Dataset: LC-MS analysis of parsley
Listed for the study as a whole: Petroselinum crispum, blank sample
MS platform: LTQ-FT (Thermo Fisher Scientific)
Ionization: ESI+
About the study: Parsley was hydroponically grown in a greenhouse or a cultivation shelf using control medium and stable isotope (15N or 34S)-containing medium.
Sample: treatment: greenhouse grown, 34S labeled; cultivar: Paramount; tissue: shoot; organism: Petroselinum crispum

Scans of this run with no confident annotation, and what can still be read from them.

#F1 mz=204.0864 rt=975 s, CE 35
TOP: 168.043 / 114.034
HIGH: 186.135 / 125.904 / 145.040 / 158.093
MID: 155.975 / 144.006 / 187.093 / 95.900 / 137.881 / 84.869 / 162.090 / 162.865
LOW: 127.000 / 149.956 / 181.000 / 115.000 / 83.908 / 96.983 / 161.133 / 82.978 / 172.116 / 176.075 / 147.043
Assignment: Ion formula C8H14NO5+; adduct and structure open. This scan alone may not settle the call. Some main peaks are unassigned, so the spectrum may be mixed.

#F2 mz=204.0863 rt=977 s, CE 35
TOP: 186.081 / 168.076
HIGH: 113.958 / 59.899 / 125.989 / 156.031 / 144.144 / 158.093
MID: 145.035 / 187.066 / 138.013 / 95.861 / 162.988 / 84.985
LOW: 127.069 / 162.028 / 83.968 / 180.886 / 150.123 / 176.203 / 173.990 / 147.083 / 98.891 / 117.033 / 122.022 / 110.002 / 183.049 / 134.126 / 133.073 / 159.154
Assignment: Ion formula C8H14NO5+; adduct and structure open. This scan alone may not settle the call. Some main peaks are unassigned, so the spectrum may be mixed.

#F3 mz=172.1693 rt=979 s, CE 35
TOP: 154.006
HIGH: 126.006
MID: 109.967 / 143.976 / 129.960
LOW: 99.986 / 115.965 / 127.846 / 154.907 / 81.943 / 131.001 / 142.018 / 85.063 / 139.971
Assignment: Ion formula probably C10H22NO+. This scan alone may not settle the call. Some main peaks are unassigned, so the spectrum may be mixed.

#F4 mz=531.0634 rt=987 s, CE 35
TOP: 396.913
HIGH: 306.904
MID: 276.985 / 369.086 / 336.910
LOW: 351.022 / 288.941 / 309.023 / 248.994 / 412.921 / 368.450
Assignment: Reads as inorganic or metal-containing ion. (p = 0.65)

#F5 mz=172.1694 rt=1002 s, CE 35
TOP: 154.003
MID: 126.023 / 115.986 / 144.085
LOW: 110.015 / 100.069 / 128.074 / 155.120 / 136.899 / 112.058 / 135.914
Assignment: Ion formula probably C10H22NO+. Some main peaks are unassigned, so the spectrum may be mixed. The spectrum may be mixed.

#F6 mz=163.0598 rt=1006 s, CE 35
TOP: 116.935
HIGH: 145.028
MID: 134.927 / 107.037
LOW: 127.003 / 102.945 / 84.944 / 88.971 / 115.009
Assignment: Ion formula probably C6H11O5+. Another ion of the same compound would help confirm this. Some main peaks are unassigned, so the spectrum may be mixed.

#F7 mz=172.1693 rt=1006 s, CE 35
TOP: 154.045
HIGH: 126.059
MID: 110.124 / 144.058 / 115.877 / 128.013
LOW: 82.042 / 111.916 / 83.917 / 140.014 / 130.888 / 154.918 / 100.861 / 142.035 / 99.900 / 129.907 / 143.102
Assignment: Ion formula probably C10H22NO+. This scan alone may not settle the call. Some main peaks are unassigned, so the spectrum may be mixed.

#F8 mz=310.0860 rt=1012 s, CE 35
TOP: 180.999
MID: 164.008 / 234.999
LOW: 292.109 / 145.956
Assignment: Ion formula probably C13H16N3O4S+. (p = 0.58)

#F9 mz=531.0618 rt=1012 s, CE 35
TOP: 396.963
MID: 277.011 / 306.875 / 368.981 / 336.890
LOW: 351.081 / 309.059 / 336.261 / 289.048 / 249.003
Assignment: Reads as inorganic or metal-containing ion. (p = 0.65)

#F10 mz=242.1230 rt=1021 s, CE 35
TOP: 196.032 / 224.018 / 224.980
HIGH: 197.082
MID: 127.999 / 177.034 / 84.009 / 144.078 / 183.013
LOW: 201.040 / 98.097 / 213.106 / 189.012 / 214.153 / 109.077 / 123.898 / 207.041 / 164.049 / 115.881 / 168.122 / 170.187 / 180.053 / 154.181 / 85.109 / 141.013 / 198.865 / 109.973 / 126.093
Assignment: No annotation.

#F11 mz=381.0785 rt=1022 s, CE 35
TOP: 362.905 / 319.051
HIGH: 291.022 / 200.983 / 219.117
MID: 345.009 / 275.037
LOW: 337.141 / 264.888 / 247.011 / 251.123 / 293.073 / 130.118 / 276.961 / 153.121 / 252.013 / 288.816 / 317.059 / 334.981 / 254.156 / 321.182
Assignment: Ion formula probably C12H22KO11+. Another ion of the same compound would help confirm this. Some main peaks are unassigned, so the spectrum may be mixed.

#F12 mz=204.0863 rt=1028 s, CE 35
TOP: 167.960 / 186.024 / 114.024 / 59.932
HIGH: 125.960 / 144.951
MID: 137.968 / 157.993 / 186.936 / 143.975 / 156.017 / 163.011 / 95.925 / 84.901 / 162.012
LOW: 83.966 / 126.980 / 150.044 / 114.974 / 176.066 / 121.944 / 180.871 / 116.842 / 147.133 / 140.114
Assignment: Ion formula C8H14NO5+; adduct and structure open. This scan alone may not settle the call. Some main peaks are unassigned, so the spectrum may be mixed.

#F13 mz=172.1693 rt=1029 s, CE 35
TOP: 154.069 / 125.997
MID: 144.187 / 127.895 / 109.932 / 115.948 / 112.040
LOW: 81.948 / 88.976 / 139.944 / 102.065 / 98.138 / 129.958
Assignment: Ion formula probably C10H22NO+. Some main peaks are unassigned, so the spectrum may be mixed.

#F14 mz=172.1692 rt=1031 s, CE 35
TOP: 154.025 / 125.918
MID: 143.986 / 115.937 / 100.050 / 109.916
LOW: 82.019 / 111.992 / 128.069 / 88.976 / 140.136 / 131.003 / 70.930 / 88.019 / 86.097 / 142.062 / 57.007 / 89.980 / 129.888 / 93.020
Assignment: Ion formula probably C10H22NO+. This scan alone may not settle the call. Some main peaks are unassigned, so the spectrum may be mixed.

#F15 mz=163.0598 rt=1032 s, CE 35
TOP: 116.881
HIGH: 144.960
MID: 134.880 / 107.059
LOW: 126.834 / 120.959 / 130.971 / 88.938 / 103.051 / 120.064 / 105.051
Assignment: Ion formula probably C6H11O5+. Another ion of the same compound would help confirm this. Some main peaks are unassigned, so the spectrum may be mixed.
